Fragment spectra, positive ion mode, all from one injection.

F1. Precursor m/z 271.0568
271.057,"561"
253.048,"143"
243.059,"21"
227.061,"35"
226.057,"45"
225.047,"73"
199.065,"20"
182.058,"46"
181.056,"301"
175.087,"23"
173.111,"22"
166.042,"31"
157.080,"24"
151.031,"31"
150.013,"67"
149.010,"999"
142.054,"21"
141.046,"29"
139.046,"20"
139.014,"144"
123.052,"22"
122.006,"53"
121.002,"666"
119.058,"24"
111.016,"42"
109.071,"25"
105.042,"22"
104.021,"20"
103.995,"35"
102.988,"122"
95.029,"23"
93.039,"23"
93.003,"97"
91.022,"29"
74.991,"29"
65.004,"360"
Losses from the precursor: C5H8O4 to 139.014. Small ions: 139.014 C5H3N2O3+. No confident formula. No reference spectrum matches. RT = 3.7 min

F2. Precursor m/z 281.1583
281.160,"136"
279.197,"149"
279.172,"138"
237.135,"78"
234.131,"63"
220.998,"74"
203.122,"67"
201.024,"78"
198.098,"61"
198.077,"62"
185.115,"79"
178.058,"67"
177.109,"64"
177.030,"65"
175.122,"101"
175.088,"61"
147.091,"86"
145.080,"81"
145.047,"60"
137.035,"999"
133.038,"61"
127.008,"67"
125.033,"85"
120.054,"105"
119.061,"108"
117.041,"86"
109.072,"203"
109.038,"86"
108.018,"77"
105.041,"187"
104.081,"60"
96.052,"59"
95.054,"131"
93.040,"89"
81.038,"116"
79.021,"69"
Small ions: 147.091 C9H11N2+, 104.081 C3H10N3O+. No confident formula. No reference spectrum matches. RT = 3.8 min

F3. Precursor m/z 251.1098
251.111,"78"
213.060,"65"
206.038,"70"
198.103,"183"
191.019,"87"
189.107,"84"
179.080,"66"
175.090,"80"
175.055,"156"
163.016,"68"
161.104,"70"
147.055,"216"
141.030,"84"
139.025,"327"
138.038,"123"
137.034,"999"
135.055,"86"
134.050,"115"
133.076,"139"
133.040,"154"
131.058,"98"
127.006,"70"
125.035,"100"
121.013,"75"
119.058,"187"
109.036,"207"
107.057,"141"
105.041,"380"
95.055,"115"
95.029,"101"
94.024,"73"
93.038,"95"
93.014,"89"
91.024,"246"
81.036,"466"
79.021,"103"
Small ions: 125.035 C5H5N2O2+. No confident formula. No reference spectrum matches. RT = 3.8 min

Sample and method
Sample origin: Chlorophyllum brunneum
Instrument: impact HD
Extract: methanol
Material: mushroom fruiting body tissue
Setting: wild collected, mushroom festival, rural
Title: Mount Pisgah Mushrooms 2019 Samples
Repository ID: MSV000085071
